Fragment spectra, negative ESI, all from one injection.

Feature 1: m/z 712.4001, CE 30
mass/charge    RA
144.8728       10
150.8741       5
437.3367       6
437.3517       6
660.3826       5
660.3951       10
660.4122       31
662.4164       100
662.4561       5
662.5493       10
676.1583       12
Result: Candidate ion formulas, none certain: C33H63NO13P- 0.30. Retention 2.9 min.

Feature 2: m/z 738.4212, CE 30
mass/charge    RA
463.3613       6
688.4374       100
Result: Ion formula probably C40H66ClNO7P-. Retention 2.9 min.

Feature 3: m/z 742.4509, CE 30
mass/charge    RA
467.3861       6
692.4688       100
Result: Ion formula probably C40H70ClNO7P-. Retention 2.9 min.

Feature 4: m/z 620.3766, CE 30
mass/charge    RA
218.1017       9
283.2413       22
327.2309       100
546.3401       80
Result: Candidate ion formulas, none certain: C27H59NO12P- 0.65; C34H54NO9- 0.32. If C27H59NO12P-: fragments: 546.3401 C24H53NO10P-, 283.2413 C21H31-, 218.1017 C9H16NO5-. Retention 2.9 min.

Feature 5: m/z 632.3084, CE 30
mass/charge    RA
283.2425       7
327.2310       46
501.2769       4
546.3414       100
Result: Candidate ion formulas, none certain: C30H50NO11S- 0.12. Retention 2.9 min.

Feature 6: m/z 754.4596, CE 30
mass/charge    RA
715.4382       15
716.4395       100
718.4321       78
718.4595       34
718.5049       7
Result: Candidate ion formulas, none certain: C40H70NO8P2- 0.17. Retention 2.9 min.

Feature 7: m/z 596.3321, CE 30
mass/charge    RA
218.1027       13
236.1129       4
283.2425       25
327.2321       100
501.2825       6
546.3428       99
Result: Tentatively LDGCC 22:6, CCC=CCC=CCC=CCC=CCC=CCC=CCCC(=O)OCC(O)COC(OCC[N+](C)(C)C)C(=O)[O-] or a related isomer (C32H51NO7, [M+Cl]-). Estimated probability 0.52. Retention 2.9 min.
Peak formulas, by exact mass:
  m/z 546.3428 C31H48NO7- (loss of CH3Cl)
  m/z 327.2321 C22H31O2-
  m/z 283.2425 C21H31-
  m/z 236.1129 C9H18NO6-
  m/z 218.1027 C9H16NO5-

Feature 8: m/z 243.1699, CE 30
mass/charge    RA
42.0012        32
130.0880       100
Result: Likely formula C12H24N2O3 ([M-H]-, ion C12H23N2O3-). A better scan would help confirm this. Estimated probability 0.92. Retention 3.0 min.
Ranked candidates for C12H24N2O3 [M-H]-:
  2-(6-aminohexanoylamino)-4-methylpentanoic acid, CC(C)CC(NC(=O)CCCCCN)C(=O)O (0.12)
  Leucylleucine, CC(C)CC(N)C(=O)NC(CC(C)C)C(=O)O (0.04)
  other (0.84)
Peak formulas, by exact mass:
  m/z 130.0880 C6H12NO2-

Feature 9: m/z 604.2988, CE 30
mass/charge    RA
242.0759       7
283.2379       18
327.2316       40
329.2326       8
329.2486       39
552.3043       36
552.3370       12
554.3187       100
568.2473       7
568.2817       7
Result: Ion formula probably C30H50ClNO7P-. What was isolated is the M+2 isotope of that ion. Retention 3.0 min.

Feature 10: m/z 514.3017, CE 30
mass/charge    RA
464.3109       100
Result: Likely formula C24H50NO6P ([M+Cl]-, ion C24H50ClNO6P-). Estimated probability 0.71. Retention 3.0 min.

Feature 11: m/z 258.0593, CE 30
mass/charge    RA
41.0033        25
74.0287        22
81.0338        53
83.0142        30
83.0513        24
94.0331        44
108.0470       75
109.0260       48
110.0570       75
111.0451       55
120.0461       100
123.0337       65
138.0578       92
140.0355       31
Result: By mass alone: 83.0142 C4H3O2-, 41.0033 C2HO-. Retention 3.0 min.

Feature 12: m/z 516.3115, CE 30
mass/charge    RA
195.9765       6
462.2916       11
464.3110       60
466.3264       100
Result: Ion formula probably C24H50ClNO6P-. What was isolated is the M+2 isotope of that ion. Estimated probability 0.53. Retention 3.0 min.

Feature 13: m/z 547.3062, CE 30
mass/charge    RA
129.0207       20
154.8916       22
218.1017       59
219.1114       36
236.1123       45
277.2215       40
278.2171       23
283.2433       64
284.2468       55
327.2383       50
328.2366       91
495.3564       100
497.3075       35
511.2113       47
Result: Unknown. Retention 3.0 min.

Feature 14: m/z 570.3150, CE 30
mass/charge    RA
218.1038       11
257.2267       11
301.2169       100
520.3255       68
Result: Candidate ion formulas, none certain: C30H49ClNO7- 0.08. Retention 3.0 min.

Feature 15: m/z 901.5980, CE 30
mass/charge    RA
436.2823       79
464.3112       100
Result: Ion formula probably C44H91N2O12P2-. Another ion of the same compound would help confirm this. Estimated probability 0.81. Retention 3.0 min.

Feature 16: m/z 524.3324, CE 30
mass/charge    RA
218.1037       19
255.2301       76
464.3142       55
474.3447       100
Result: Ion formula C25H51NO8P-; adduct and structure open. Another ion of the same compound would help confirm this. Retention 3.0 min.

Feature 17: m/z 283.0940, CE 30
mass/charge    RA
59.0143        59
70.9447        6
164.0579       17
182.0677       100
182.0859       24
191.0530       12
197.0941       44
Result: Ion formula probably C12H15N2O6-. Retention 3.0 min.

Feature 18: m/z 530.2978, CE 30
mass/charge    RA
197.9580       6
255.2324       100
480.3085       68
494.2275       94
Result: Likely the lipid LPC 16:0 (C24H50NO7P, [M+Cl]-). Estimated probability 0.77. Retention 3.0 min.
Peak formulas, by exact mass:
  m/z 255.2324 C16H31O2-

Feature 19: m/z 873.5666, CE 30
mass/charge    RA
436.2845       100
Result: Likely the lipid LPE O-16:1 (C21H44NO6P, [2M-H]-). Another ion of the same compound would help confirm this. Estimated probability 0.85. Retention 3.0 min.

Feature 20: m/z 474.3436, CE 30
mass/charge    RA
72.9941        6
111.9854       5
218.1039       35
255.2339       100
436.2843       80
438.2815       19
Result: Candidate ion formulas, none certain: C25H48NO7- 0.29. By mass alone: 72.9941 C2HO3-. Retention 3.0 min.

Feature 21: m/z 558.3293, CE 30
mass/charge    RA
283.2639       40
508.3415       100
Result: Ion formula C26H54ClNO7P-; adduct and structure open. Retention 3.0 min.

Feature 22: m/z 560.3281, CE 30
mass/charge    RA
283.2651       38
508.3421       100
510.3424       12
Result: Ion formula C26H54ClNO7P-; adduct and structure open. What was isolated is the M+2 isotope of that ion. Retention 3.0 min.

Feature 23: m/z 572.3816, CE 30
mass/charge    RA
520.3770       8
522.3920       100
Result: Candidate ion formulas, none certain: C27H60NO7P2- 0.47. Retention 3.0 min.

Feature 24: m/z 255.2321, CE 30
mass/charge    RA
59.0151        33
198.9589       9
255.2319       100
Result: Ion formula probably C16H31O2-. Possibly formed in the source. Retention 3.1 min.

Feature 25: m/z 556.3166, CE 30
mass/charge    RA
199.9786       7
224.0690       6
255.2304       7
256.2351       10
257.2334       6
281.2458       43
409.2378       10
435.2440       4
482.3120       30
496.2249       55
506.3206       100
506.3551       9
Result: Ion formula C26H52ClNO7P-; adduct and structure open. A better scan would help confirm this. Retention 3.1 min.

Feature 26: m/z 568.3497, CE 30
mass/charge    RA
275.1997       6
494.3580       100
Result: Ion formula probably C28H56ClNO6P-. Another ion of the same compound would help confirm this. Estimated probability 0.58. The spectrum may be mixed. Retention 3.1 min.
Peak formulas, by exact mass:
  m/z 275.1997 C18H27O2-

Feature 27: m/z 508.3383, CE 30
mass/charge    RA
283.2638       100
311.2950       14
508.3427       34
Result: Tentatively the lipid LPE 20:0 (C25H52NO7P, [M-H]-). Estimated probability 0.57. Retention 3.1 min.
Peak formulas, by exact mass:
  m/z 508.3427 C25H51NO7P- precursor
  m/z 311.2950 C20H39O2-
  m/z 283.2638 C18H35O2-

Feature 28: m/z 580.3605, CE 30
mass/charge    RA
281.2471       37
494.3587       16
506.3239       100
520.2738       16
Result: Tentatively the lipid LPC 18:1 (C26H52NO7P, [M+CH3COO]-). Estimated probability 0.54. Retention 3.1 min.
Peak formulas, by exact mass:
  m/z 506.3239 C25H49NO7P- (loss of C3H6O2)
  m/z 494.3587 C25H53NO6P- (loss of C3H2O3)
  m/z 281.2471 C18H33O2-

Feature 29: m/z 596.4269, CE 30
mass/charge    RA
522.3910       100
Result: Ion formula probably C30H63NO8P-. Estimated probability 0.61. Retention 3.1 min.
Ranked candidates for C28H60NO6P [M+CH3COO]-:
  CCCCCCCCCCCCCCCCCCOCC(COP(=O)([O-])OCC[N+](C)(C)C)OCC (0.23)
  CC(C)CCCC(C)CCCC(C)CCCC(C)CCC(OP(=O)([O-])OCC[N+](C)(C)C)C(O)CO (0.08)
  other (0.69)
Peak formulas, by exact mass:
  m/z 522.3910 C27H57NO6P- (loss of C3H6O2)

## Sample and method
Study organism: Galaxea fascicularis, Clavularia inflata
Acquired on: ABI Sciex 6600 TripleTOF
Method: HILIC, negative mode
Material: whole coral holobiont
Treatment: control (27 °C)
Time: 72 h
Sample: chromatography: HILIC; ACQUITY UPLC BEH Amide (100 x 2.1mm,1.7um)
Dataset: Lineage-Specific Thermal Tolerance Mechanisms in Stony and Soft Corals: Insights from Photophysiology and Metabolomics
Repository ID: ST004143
